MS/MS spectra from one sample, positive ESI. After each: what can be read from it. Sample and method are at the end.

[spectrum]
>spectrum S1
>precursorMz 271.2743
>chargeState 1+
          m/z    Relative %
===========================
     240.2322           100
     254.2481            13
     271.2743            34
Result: Tentatively N-[3-(methylamino)propyl]dodecanamide, CCCCCCCCCCCC(=O)NCCCNC or a related isomer (C16H34N2O, [M+H]+). tR 8.6 min.
Chance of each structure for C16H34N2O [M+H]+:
  63% N-[3-(methylamino)propyl]dodecanamide, CCCCCCCCCCCC(=O)NCCCNC
  37% other
Peaks:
  240.2322 = C15H30NO+ (loss of CH5N)
  254.2481 = C16H32NO+ (loss of NH3)
  271.2743 = C16H35N2O+ (precursor)

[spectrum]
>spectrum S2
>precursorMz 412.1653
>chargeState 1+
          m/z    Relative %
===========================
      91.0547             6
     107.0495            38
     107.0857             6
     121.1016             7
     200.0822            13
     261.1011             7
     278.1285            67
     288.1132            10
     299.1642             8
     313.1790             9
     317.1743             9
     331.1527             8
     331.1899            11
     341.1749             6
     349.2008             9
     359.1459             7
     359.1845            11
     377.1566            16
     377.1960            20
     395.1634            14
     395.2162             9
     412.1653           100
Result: Tentatively Coelenteramide, O=C(Cc1ccc(O)cc1)Nc1ncc(-c2ccc(O)cc2)nc1Cc1ccccc1 (C25H21N3O3, [M+H]+). Likely class: Benzene and substituted derivatives. tR 7.9 min.
Chance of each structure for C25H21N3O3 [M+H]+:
  62% Coelenteramide, O=C(Cc1ccc(O)cc1)Nc1ncc(-c2ccc(O)cc2)nc1Cc1ccccc1
  6% O=C(Nc1ncc(-c2ccc(O)cc2)nc1Cc1ccccc1)C(O)c1ccccc1 (in silico)
  32% other
Peaks:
  91.0547 = C7H7+
  107.0495 = C7H7O+
  107.0857 = C8H11+
  121.1016 = C9H13+
  200.0822 = C11H10N3O+
  278.1285 = C17H16N3O+
  288.1132 = C18H14N3O+
  395.1634 = C25H21N3O2+•
  412.1653 = C25H22N3O3+ (precursor)

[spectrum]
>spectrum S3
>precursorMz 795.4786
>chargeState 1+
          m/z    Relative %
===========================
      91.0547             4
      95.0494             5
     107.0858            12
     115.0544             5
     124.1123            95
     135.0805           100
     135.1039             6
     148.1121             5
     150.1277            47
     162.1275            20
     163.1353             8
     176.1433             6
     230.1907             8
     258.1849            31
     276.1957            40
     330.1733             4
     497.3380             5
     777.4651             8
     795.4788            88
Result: Fragments with one fitting formula: 150.1277 C10H16N+, 148.1121 C10H14N+, 124.1123 C8H14N+, 107.0858 C8H11+, 95.0494 C6H7O+. tR 7.9 min.

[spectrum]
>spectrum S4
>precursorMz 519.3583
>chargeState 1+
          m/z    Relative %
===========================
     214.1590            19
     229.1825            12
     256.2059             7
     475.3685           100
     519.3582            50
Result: C33H47N2O3+; most likely C33H46N2O3 as [M+H]+. No structure assigned. tR 8.7 min.
Peaks:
  214.1590 = C15H20N+
  229.1825 = C16H23N+•
  256.2059 = C18H26N+
  475.3685 = C32H47N2O+ (loss of CO2)
  519.3582 = C33H47N2O3+ (precursor)

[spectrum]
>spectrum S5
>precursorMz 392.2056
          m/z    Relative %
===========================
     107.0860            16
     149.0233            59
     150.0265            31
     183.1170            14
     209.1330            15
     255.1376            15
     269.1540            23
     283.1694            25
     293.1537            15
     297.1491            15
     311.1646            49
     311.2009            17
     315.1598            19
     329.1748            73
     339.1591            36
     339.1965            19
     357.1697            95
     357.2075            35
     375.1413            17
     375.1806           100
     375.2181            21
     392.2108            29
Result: C21H30NO6+; most likely C21H26O6 as [M+NH4]+. No structure assigned. tR 8.3 min.
Peaks:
  107.0860 = C8H11+
  149.0233 = C8H5O3+
  183.1170 = C14H15+
  209.1330 = C16H17+
  269.1540 = C18H21O2+
  283.1694 = C19H23O2+
  293.1537 = C20H21O2+ (loss of CH9NO4)
  297.1491 = C19H21O3+ (loss of C2H9NO3)
  311.1646 = C20H23O3+ (loss of CH7NO3)
  315.1598 = C19H23O4+ (loss of C2H7NO2)
  329.1748 = C20H25O4+ (loss of CH5NO2)
  339.1591 = C21H23O4+ (loss of 2 H2O + NH3)
  357.1697 = C21H25O5+ (loss of H2O + NH3)
  375.1806 = C21H27O6+ (loss of NH3)
  392.2108 = C21H30NO6+ (precursor)

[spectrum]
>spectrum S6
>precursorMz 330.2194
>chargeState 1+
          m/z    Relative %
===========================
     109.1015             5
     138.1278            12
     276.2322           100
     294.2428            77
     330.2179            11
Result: Mass differences fit HCl to 294.2428. Fragments with one fitting formula: 138.1278 C9H16N+. tR 8.2 min.

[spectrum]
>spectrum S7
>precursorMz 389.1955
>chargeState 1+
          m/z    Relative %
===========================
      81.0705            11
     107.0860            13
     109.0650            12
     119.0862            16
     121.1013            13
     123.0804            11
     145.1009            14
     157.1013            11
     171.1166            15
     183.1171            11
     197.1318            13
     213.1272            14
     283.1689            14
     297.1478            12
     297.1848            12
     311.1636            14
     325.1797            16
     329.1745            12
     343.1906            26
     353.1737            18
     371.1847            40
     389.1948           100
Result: C22H29O6+; most likely C22H28O6 as [M+H]+. No structure assigned. tR 8.0 min.
Peaks:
  81.0705 = C6H9+
  107.0860 = C8H11+
  109.0650 = C7H9O+
  119.0862 = C9H11+
  121.1013 = C9H13+
  123.0804 = C8H11O+
  157.1013 = C12H13+
  171.1166 = C13H15+
  183.1171 = C14H15+
  213.1272 = C15H17O+
  283.1689 = C19H23O2+
  297.1848 = C20H25O2+ (loss of C2H4O4)
  325.1797 = C21H25O3+ (loss of CH2O2 + H2O)
  329.1745 = C20H25O4+ (loss of C2H4O2)
  343.1906 = C21H27O4+ (loss of CH2O2)
  389.1948 = C22H29O6+ (precursor)

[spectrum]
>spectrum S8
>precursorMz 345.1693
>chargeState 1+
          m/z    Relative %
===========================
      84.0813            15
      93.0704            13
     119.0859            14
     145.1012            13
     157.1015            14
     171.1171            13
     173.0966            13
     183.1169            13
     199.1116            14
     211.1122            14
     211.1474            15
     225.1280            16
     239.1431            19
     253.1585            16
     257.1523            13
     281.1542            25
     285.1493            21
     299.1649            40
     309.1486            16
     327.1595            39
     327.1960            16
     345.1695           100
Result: Mass differences fit H2O to 327.1595, CH2O2 to 299.1649, C2H4O2 to 285.1493, CH2O2 + H2O to 281.1542. Fragments with one fitting formula: 171.1171 C13H15+, 157.1015 C12H13+, 119.0859 C9H11+, 93.0704 C7H9+, 84.0813 C5H10N+. Possible markers: 84.0813 (lysine or pipecolate immonium). tR 7.9 min.

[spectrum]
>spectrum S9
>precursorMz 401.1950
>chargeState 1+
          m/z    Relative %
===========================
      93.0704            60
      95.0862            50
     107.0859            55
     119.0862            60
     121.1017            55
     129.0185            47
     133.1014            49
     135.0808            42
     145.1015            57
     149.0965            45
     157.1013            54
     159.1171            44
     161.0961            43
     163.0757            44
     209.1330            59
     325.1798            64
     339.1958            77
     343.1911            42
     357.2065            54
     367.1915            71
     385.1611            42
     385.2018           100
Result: C21H30NaO6+; most likely C21H30O6 as [M+Na]+. No structure assigned. This ion alone may not settle the call. tR 8.6 min.
Peaks:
  93.0704 = C7H9+
  95.0862 = C7H11+
  107.0859 = C8H11+
  119.0862 = C9H11+
  121.1017 = C9H13+
  129.0185 = C5H5O4+
  133.1014 = C10H13+
  135.0808 = C9H11O+
  149.0965 = C10H13O+
  157.1013 = C12H13+
  159.1171 = C12H15+
  161.0961 = C11H13O+
  163.0757 = C10H11O2+
  209.1330 = C16H17+
  343.1911 = C21H27O4+ (loss of H3NaO2)

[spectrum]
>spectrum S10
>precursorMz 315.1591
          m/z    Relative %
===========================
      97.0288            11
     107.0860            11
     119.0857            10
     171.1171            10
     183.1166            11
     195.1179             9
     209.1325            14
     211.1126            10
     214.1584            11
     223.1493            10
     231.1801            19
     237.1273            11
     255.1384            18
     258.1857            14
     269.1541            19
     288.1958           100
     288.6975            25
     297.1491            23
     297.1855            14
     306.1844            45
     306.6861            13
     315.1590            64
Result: Composition C19H23O4+; not identified further. tR 8.6 min.

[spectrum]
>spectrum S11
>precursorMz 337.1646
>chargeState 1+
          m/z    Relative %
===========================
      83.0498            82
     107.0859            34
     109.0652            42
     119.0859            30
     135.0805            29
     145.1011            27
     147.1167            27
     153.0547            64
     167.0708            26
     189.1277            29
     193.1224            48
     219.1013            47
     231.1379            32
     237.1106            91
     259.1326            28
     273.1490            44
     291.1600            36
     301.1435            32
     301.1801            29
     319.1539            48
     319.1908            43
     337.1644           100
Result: C18H25O6+; most likely C18H24O6 as [M+H]+. No structure assigned. tR 8.1 min.
Peaks:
  83.0498 = C5H7O+
  107.0859 = C8H11+
  109.0652 = C7H9O+
  119.0859 = C9H11+
  135.0805 = C9H11O+
  147.1167 = C11H15+
  153.0547 = C8H9O3+
  167.0708 = C9H11O3+
  189.1277 = C13H17O+
  193.1224 = C12H17O2+
  219.1013 = C13H15O3+
  231.1379 = C15H19O2+
  259.1326 = C16H19O3+ (loss of C2H6O3)
  273.1490 = C17H21O3+ (loss of CH2O2 + H2O)
  291.1600 = C17H23O4+ (loss of CH2O2)
  301.1435 = C18H21O4+ (loss of 2 H2O)
  319.1539 = C18H23O5+ (loss of H2O)
  337.1644 = C18H25O6+ (precursor)

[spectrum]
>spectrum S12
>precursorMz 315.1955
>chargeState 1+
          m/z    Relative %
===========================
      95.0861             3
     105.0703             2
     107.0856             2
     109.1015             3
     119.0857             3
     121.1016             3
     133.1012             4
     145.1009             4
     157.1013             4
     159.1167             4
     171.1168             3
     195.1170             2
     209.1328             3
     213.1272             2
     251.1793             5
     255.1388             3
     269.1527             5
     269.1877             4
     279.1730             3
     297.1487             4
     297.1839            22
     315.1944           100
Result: Mass differences fit CH2O2 + H2O to 251.1793. Fragments with one fitting formula: 171.1168 C13H15+, 159.1167 C12H15+, 157.1013 C12H13+, 133.1012 C10H13+, 121.1016 C9H13+, 119.0857 C9H11+, 109.1015 C8H13+, 107.0856 C8H11+, 105.0703 C8H9+, 95.0861 C7H11+. tR 8.8 min.

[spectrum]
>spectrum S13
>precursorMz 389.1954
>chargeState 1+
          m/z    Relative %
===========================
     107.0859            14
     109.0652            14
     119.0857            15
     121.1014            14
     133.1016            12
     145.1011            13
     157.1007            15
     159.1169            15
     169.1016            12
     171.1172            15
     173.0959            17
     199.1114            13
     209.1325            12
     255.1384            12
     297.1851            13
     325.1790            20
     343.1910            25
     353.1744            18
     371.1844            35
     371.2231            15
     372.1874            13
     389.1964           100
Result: C22H29O6+; most likely C22H28O6 as [M+H]+. No structure assigned. tR 8.7 min.
Chance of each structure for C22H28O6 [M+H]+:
  16% Quassin, COC1=CC(C)C2CC3OC(=O)CC4C(C)=C(OC)C(=O)C(C2(C)C1=O)C34C
  8% COC1=CC(C)C2CC3OC(=O)C=C4C(C)C5OCOC5C(C43C)C2(C)C1=O
  3% CC(C)C1(C)CC2OC23C2(C)CCC4=C(COC4=O)C2CC2OC23C1(O)C=O
  73% other
Peaks:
  107.0859 = C8H11+
  109.0652 = C7H9O+
  119.0857 = C9H11+
  121.1014 = C9H13+
  133.1016 = C10H13+
  157.1007 = C12H13+
  159.1169 = C12H15+
  169.1016 = C13H13+
  171.1172 = C13H15+
  173.0959 = C12H13O+
  199.1114 = C14H15O+
  209.1325 = C16H17+
  255.1384 = C17H19O2+
  297.1851 = C20H25O2+ (loss of C2H4O4)
  343.1910 = C21H27O4+ (loss of CH2O2)
  353.1744 = C22H25O4+ (loss of 2 H2O)
  389.1964 = C22H29O6+ (precursor)

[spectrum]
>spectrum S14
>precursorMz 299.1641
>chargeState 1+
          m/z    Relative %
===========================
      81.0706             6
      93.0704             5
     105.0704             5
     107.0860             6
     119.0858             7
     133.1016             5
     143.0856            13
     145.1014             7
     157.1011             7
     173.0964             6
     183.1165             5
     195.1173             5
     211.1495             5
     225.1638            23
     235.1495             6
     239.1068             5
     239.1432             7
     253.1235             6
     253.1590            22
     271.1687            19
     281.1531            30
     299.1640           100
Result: Composition C19H23O3+; not identified further. tR 8.3 min.
Peaks:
  81.0706 = C6H9+
  93.0704 = C7H9+
  105.0704 = C8H9+
  107.0860 = C8H11+
  119.0858 = C9H11+
  133.1016 = C10H13+
  143.0856 = C11H11+
  157.1011 = C12H13+
  173.0964 = C12H13O+
  183.1165 = C14H15+
  195.1173 = C15H15+
  211.1495 = C16H19+ (loss of C3H4O3)
  225.1638 = C17H21+ (loss of C2H2O3)
  235.1495 = C18H19+ (loss of CH2O2 + H2O)
  239.1068 = C16H15O2+ (loss of C3H8O)
  239.1432 = C17H19O+ (loss of C2H4O2)
  253.1235 = C17H17O2+ (loss of C2H6O)
  253.1590 = C18H21O+ (loss of CH2O2)
  299.1640 = C19H23O3+ (precursor)

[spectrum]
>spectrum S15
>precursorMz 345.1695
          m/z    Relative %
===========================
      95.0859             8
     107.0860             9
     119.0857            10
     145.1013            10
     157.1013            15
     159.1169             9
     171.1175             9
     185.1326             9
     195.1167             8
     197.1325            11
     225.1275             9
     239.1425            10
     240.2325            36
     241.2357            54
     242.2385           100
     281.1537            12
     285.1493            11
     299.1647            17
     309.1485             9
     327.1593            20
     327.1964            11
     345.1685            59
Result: Mass differences fit H2O to 327.1593, CH2O2 to 299.1647, C2H4O2 to 285.1493, CH2O2 + H2O to 281.1537. Fragments with one fitting formula: 171.1175 C13H15+, 159.1169 C12H15+, 157.1013 C12H13+, 119.0857 C9H11+, 107.0860 C8H11+, 95.0859 C7H11+. tR 8.6 min.

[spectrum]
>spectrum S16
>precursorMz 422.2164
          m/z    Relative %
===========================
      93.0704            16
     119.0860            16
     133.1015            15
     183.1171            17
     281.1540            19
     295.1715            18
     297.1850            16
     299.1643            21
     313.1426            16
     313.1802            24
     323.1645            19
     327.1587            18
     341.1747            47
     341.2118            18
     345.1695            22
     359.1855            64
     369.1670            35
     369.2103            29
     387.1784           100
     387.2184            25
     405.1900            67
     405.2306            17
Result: C22H32NO7+; most likely C22H28O7 as [M+NH4]+. No structure assigned. tR 7.9 min.
Peaks:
  93.0704 = C7H9+
  119.0860 = C9H11+
  133.1015 = C10H13+
  183.1171 = C14H15+
  281.1540 = C19H21O2+
  297.1850 = C20H25O2+
  299.1643 = C19H23O3+
  313.1802 = C20H25O3+
  323.1645 = C21H23O3+ (loss of CH9NO4)
  341.1747 = C21H25O4+ (loss of CH7NO3)
  345.1695 = C20H25O5+ (loss of C2H7NO2)
  359.1855 = C21H27O5+ (loss of CH5NO2)

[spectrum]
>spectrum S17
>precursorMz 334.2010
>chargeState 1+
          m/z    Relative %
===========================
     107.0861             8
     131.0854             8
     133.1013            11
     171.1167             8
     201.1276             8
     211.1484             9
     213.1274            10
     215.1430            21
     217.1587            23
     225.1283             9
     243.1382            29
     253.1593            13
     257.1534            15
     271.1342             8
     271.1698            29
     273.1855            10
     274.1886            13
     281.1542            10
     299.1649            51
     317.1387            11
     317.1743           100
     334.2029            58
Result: C19H28NO4+; most likely C19H24O4 as [M+NH4]+. No structure assigned. tR 8.6 min.
Peaks:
  107.0861 = C8H11+
  131.0854 = C10H11+
  133.1013 = C10H13+
  171.1167 = C13H15+
  201.1276 = C14H17O+
  211.1484 = C16H19+
  213.1274 = C15H17O+
  215.1430 = C15H19O+
  217.1587 = C15H21O+
  225.1283 = C16H17O+
  243.1382 = C16H19O2+ (loss of C3H9NO2)
  253.1593 = C18H21O+ (loss of CH7NO3)
  257.1534 = C17H21O2+ (loss of C2H7NO2)
  271.1342 = C17H19O3+ (loss of C2H9NO)
  271.1698 = C18H23O2+ (loss of CH5NO2)
  273.1855 = C18H25O2+ (loss of CH3NO2)
  281.1542 = C19H21O2+ (loss of 2 H2O + NH3)
  299.1649 = C19H23O3+ (loss of H2O + NH3)
  334.2029 = C19H28NO4+ (precursor)

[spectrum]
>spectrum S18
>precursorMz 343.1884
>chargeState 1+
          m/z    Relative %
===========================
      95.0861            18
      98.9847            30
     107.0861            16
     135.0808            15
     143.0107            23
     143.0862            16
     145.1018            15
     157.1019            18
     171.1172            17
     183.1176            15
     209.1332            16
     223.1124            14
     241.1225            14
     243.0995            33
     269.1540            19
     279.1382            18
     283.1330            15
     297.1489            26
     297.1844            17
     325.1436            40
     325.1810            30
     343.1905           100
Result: Tentative composition C21H27O4+. tR 8.2 min.
Peaks:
  95.0861 = C7H11+
  107.0861 = C8H11+
  135.0808 = C9H11O+
  143.0862 = C11H11+
  157.1019 = C12H13+
  171.1172 = C13H15+
  183.1176 = C14H15+
  209.1332 = C16H17+
  223.1124 = C16H15O+
  241.1225 = C16H17O2+
  269.1540 = C18H21O2+ (loss of C3H6O2)
  279.1382 = C19H19O2+ (loss of C2H8O2)
  283.1330 = C18H19O3+ (loss of C3H8O)
  297.1489 = C19H21O3+ (loss of C2H6O)
  325.1810 = C21H25O3+ (loss of H2O)
  343.1905 = C21H27O4+ (precursor)

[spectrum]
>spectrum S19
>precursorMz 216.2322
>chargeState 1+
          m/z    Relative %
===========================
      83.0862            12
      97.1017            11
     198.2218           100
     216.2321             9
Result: A weak lead: SPB 13:0;O, C13H29NO, [M+H]+. tR 8.5 min.
Peaks:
  83.0862 = C6H11+
  97.1017 = C7H13+
  198.2218 = C13H28N+ (loss of H2O)
  216.2321 = C13H30NO+ (precursor)

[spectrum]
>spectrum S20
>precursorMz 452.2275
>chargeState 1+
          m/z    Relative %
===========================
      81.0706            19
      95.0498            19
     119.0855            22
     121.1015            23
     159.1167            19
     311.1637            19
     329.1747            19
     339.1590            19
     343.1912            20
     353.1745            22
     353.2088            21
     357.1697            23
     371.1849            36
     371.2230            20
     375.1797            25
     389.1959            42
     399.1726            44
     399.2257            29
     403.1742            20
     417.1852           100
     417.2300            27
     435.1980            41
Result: Composition C23H34NO8+; not identified further. tR 7.9 min.
Peaks:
  81.0706 = C6H9+
  95.0498 = C6H7O+
  119.0855 = C9H11+
  121.1015 = C9H13+
  159.1167 = C12H15+
  329.1747 = C20H25O4+
  339.1590 = C21H23O4+
  343.1912 = C21H27O4+
  353.1745 = C22H25O4+ (loss of CH9NO4)
  357.1697 = C21H25O5+ (loss of C2H9NO3)
  371.1849 = C22H27O5+ (loss of CH7NO3)
  389.1959 = C22H29O6+ (loss of CH5NO2)
  399.2257 = C20H33NO7+•

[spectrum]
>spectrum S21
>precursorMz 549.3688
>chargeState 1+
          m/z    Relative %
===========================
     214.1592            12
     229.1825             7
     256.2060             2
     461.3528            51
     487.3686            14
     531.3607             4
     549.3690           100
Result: Ranked ion formulas (unconfirmed): C34H49N2O4+ (score 0.82, explains 100%). Under C34H49N2O4+: assigned ions: 531.3607 C34H47N2O3+, 487.3686 C33H47N2O+, 461.3528 C31H45N2O+, 256.2060 C18H26N+, 214.1592 C15H20N+. tR 8.6 min.

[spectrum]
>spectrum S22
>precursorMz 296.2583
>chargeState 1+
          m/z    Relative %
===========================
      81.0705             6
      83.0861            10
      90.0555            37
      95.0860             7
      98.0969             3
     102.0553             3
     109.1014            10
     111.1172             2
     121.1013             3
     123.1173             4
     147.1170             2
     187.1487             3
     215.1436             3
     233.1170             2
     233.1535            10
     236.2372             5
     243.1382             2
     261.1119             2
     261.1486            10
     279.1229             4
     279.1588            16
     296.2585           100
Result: Tentative composition C18H34NO2+. tR 7.7 min.
Peaks:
  81.0705 = C6H9+
  83.0861 = C6H11+
  90.0555 = C3H8NO2+
  95.0860 = C7H11+
  98.0969 = C6H12N+
  102.0553 = C4H8NO2+
  109.1014 = C8H13+
  111.1172 = C8H15+
  121.1013 = C9H13+
  123.1173 = C9H15+
  147.1170 = C11H15+
  236.2372 = C16H30N+ (loss of C2H4O2)
  296.2585 = C18H34NO2+ (precursor)

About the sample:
Source given for the study: environmental samples
Instrument: Q Exactive
Preparation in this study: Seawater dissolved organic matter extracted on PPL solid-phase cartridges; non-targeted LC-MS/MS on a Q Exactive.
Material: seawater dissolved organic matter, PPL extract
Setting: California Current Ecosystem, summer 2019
Extract: PPL solid-phase extraction
Dataset: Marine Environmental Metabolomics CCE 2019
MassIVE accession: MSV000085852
